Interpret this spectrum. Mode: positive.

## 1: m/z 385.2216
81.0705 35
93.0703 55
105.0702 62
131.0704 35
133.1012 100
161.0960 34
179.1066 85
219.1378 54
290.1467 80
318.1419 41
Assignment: Likely formula C20H32O7 ([M+H]+, ion C20H33O7+). Confidence 0.86. It comes off at 537 s.
Annotated peaks: 81.0705 C6H9+; 93.0703 C7H9+; 105.0702 C8H9+; 131.0704 C6H11O3+; 133.1012 C10H13+; 161.0960 C11H13O+; 179.1066 C11H15O2+; 219.1378 C14H19O2+

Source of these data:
Source given for the study: environmental samples
MS platform: Q Exactive
Study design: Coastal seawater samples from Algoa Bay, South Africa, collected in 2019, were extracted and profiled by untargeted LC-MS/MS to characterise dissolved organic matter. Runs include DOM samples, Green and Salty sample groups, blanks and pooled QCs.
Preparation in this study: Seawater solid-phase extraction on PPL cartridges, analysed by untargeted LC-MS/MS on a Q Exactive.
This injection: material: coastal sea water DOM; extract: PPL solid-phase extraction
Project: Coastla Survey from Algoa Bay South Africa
